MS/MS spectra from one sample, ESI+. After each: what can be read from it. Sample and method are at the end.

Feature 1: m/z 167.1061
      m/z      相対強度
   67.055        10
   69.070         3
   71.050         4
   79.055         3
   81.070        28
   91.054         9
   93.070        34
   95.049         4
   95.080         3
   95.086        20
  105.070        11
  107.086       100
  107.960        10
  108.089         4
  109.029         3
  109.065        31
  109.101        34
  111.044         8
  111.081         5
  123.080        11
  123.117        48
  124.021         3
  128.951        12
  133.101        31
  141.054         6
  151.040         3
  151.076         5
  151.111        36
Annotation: C10H15O2+; most likely C10H14O2 as [M+H]+. No structure assigned. Confidence 0.76. RT = 5.5 min.
Structure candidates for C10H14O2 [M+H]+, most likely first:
Nepetalactone, CC1=COC(=O)C2C(C)CCC12: 0.07
Wine lactone, CC1=CC2OC(=O)C(C)C2CC1: 0.04
not listed: 0.89

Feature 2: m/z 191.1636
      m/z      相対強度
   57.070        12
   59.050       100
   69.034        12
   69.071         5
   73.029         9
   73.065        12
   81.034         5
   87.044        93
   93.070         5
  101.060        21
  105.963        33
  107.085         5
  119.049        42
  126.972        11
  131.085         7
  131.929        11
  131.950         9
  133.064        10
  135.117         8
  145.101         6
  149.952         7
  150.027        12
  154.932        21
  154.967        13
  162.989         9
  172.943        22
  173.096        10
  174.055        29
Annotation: C10H23O3+; most likely C10H22O3 as [M+H]+. No structure assigned. Confidence 0.79. RT = 5.5 min

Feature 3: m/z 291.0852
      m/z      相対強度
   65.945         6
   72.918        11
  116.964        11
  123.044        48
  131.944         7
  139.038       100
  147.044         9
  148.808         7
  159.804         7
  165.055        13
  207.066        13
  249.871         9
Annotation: Likely epicatechin, Oc1cc(O)c2c(c1)OC(c1ccc(O)c(O)c1)C(O)C2 or a close isomer (C15H14O6, [M+H]+). A better scan would help confirm this. Confidence 0.84. RT = 5.5 min.
Structure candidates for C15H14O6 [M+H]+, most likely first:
epicatechin, Oc1cc(O)c2c(c1)OC(c1ccc(O)c(O)c1)C(O)C2: 0.37
3`,4,4`,5,7-Pentahydroxyflavan, Oc1cc(O)c2c(c1)OC(c1ccc(O)c(O)c1)CC2O: 0.05
2-(2,3-dihydroxyphenyl)-3,4-dihydro-2H-chromene-3,5,7-triol, Oc1cc(O)c2c(c1)OC(c1cccc(O)c1O)C(O)C2: 0.05
Oc1cc(O)c(CC2OC2c2ccc(O)c(O)c2)c(O)c1: 0.04
not listed: 0.49

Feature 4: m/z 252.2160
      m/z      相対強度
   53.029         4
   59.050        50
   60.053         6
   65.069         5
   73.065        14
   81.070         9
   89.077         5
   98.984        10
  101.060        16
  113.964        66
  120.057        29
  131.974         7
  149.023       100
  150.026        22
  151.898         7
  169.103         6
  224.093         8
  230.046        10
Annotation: Not annotated. RT = 5.5 min

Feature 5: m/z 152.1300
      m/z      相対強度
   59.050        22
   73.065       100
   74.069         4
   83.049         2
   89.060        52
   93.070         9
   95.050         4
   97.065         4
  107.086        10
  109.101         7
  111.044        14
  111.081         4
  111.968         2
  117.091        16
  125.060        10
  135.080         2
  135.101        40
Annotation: Fragments with one fitting formula: 109.101 C8H13+, 107.086 C8H11+, 93.070 C7H9+. RT = 5.5 min

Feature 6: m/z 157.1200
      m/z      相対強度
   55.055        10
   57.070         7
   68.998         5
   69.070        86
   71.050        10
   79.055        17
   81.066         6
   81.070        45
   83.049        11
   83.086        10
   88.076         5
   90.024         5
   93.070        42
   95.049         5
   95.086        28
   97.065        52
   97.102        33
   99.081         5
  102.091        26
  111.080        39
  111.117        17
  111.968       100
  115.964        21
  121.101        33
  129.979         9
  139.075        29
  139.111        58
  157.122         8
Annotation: Composition C9H17O2+; not identified further. Confidence 0.92. RT = 5.5 min

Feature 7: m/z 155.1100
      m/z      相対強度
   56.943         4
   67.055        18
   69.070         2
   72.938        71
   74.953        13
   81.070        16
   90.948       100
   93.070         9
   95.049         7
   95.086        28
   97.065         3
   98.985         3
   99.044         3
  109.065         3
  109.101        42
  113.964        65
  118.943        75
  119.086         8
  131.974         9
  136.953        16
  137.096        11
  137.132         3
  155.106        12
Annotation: No annotation. RT = 5.5 min

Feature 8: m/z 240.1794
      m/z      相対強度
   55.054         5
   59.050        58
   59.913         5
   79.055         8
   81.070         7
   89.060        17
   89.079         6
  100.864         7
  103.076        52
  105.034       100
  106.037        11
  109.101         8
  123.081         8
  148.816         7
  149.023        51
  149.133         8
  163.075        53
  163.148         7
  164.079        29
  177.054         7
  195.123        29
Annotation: Composition C10H26NO5+; not identified further. RT = 5.6 min

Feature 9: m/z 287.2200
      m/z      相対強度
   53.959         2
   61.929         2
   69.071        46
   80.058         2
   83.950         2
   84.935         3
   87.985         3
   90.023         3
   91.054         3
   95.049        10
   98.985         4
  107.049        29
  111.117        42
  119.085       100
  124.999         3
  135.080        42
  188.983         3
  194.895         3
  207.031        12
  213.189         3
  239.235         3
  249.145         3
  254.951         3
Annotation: Likely 2,2,4-Trimethyl-1,3-pentadienol diisobutyrate, CC(C)C(=O)OCC(C)(C)C(OC(=O)C(C)C)C(C)C (C16H30O4, [M+H]+). Confidence 0.80. RT = 5.6 min.
Structure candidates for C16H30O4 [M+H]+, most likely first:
2,2,4-Trimethyl-1,3-pentadienol diisobutyrate, CC(C)C(=O)OCC(C)(C)C(OC(=O)C(C)C)C(C)C: 0.80
not listed: 0.20

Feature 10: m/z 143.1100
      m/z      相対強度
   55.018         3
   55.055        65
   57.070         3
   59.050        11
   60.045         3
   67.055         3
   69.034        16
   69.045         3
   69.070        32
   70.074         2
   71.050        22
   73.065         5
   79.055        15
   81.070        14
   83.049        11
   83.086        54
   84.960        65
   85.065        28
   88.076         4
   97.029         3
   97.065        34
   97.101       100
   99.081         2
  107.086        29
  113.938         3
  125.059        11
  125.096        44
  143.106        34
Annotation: No confident match or formula. RT = 5.6 min

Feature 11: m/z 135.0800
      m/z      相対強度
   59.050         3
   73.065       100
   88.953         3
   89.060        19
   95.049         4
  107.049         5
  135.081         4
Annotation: Composition C9H11O+; not identified further. RT = 5.6 min

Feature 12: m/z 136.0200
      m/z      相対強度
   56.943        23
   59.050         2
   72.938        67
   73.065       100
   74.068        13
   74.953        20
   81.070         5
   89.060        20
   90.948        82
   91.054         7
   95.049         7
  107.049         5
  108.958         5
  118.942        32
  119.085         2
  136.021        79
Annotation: No annotation. RT = 5.6 min

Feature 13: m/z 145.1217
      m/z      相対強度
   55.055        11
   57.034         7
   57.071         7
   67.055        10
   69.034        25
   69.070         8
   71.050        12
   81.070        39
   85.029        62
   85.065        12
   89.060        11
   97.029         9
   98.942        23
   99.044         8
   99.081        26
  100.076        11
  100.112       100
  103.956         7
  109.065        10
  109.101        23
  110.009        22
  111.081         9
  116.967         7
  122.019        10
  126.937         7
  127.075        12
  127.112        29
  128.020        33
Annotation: C8H17O2+; most likely C8H16O2 as [M+H]+. No structure assigned. Some main peaks are unassigned, so the spectrum may be mixed. RT = 5.7 min

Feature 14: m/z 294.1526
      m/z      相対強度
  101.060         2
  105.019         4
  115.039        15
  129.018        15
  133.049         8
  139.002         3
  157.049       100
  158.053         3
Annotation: Likely Triethyl citrate, CCOC(=O)CC(O)(CC(=O)OCC)C(=O)OCC (C12H20O7, [M+NH4]+). Confidence 0.88. RT = 5.7 min.
Structure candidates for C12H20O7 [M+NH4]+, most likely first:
Triethyl citrate, CCOC(=O)CC(O)(CC(=O)OCC)C(=O)OCC: 0.88
not listed: 0.12

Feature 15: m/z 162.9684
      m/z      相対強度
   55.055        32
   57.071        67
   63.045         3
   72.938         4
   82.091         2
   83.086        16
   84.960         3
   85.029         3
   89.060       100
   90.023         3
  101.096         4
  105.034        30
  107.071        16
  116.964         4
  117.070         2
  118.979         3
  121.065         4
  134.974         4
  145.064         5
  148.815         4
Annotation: No confident match or formula. RT = 5.7 min

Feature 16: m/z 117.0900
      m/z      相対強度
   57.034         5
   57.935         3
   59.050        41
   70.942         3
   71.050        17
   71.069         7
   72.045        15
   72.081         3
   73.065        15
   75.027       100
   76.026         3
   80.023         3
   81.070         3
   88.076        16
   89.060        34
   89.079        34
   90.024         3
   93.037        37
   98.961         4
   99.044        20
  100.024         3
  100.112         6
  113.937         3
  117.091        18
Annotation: C6H13O2+; most likely C6H12O2 as [M+H]+. No structure assigned. Some main peaks are unassigned, so the spectrum may be mixed. RT = 5.7 min

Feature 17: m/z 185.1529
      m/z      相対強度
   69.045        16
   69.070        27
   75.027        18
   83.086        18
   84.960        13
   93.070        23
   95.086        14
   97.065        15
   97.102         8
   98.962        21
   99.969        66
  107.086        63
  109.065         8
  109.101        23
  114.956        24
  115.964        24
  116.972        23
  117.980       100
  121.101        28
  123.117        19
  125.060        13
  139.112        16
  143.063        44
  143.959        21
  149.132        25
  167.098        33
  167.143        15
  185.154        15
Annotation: C11H21O2+; most likely C11H20O2 as [M+H]+. No structure assigned. Some main peaks are unassigned, so the spectrum may be mixed. RT = 5.7 min

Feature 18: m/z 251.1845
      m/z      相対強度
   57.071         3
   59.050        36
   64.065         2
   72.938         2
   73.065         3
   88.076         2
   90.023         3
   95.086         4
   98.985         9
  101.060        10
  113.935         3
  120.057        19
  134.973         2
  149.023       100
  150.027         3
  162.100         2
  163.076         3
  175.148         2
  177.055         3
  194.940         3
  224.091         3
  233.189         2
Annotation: Tentative composition C12H27O5+. This spectrum alone may not be enough to confirm it. Some main peaks are unassigned, so the spectrum may be mixed. RT = 5.7 min

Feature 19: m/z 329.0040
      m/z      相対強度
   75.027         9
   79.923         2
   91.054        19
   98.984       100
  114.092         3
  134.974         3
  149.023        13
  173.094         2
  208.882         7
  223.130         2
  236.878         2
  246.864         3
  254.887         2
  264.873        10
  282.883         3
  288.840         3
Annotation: Candidate ion formulas, none certain: C12H10O9P+ (39% of fragment height). Fragments with one fitting formula: 91.054 C7H7+. RT = 5.7 min

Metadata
The study covers: Bacteria, Fungi
Mass spectrometer: Q Exactive Plus
Material: building material coupon swab
Setting: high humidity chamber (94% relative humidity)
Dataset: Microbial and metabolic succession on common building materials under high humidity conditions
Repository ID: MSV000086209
